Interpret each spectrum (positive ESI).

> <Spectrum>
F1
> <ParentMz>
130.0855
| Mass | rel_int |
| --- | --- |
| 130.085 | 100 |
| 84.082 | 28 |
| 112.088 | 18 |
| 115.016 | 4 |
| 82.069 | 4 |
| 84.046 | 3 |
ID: C6H12NO2+; most likely C6H11NO2 as [M+H]+. No structure assigned. Elutes at 0.3 min.

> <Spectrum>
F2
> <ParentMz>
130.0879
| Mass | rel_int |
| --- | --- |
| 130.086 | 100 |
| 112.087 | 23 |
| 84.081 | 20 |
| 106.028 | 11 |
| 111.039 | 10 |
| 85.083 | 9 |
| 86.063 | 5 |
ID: Mass differences fit CH2O2 to 84.081. Elutes at 0.3 min.

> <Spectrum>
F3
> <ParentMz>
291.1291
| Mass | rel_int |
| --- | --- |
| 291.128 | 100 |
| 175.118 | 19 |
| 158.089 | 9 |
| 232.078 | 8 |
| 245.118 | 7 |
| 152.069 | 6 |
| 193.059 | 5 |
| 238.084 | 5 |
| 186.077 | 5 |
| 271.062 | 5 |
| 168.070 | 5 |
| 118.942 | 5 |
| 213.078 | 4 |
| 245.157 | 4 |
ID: C10H19N4O6+; most likely C10H18N4O6 as [M+H]+. No structure assigned. A better scan would help confirm this. (p = 0.75). Elutes at 0.3 min.
Structure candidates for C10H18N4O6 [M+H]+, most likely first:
- NC(N)=NCCCC(NC(CC(=O)O)C(=O)O)C(=O)O 14%
- Argininosuccinic acid, N=C(NCCCC(N)C(=O)O)NC(CC(=O)O)C(=O)O 6%
- N2-(3-Carboxy-2-hydroxy-1-oxopropyl)arginine, N=C(N)NCCCC(NC(=O)C(O)CC(=O)O)C(=O)O 4%
- N=C(N)NCCCC(NC(=O)CC(O)C(=O)O)C(=O)O 3%
- something else 73%
Peaks:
- 175.118: C6H15N4O2+
- 186.077: C8H12NO4+
- 193.059: C9H9N2O3+ (loss of CH10N2O3)
- 291.128: precursor

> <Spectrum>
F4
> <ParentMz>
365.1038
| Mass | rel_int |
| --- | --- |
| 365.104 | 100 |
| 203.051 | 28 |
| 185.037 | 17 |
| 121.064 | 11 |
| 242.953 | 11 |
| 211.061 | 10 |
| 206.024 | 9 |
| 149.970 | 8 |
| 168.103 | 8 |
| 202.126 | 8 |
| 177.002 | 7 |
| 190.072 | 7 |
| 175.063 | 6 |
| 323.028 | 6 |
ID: Composition C12H22NaO11+; not identified further. A better scan would help confirm this. Elutes at 0.3 min.

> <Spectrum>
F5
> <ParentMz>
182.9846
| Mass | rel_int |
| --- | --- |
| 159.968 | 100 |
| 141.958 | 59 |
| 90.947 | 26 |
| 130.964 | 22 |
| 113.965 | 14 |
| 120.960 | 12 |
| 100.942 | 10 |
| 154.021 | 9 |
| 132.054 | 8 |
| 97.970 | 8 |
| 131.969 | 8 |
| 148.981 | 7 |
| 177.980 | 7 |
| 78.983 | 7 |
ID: Reads as inorganic or metal-containing ion. (p = 0.80). Elutes at 0.4 min.

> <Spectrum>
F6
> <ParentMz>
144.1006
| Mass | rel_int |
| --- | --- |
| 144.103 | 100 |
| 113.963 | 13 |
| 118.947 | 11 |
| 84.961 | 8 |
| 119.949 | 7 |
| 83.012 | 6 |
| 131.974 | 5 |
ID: Best ion formula, uncertain: C7H14NO2+. A better scan would help confirm this. Elutes at 0.4 min.

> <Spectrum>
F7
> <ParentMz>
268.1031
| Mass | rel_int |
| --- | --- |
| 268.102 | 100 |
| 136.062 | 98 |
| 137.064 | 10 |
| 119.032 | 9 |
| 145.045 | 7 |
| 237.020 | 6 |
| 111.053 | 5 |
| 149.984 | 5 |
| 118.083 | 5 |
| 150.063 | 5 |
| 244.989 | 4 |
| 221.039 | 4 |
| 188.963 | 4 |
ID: [M+H]+ of C10H13N5O4, probably Adenosine, Nc1ncnc2c1ncn2C1OC(CO)C(O)C1O. (p = 0.71). Elutes at 0.5 min.
Structure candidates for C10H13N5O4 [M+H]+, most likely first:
- Adenosine, Nc1ncnc2c1ncn2C1OC(CO)C(O)C1O 71%
- something else 29%
Peaks:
- 119.032: C4H7O4+
- 136.062: C5H6N5+ protonated adenine
- 268.102: precursor

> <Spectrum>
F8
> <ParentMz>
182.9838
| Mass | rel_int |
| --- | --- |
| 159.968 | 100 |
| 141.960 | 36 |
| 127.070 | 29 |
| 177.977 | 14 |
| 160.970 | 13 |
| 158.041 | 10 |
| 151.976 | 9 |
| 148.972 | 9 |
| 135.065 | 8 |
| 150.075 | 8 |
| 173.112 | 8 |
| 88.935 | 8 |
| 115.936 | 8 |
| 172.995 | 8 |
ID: Reads as inorganic or metal-containing ion. A better scan would help confirm this. (p = 0.78). Elutes at 1.0 min.

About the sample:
Organism or sample type: Citrus sinensis
Mass spectrometer: maXis 4G
Sample: extract: ethanol (100%); material: leaf
Data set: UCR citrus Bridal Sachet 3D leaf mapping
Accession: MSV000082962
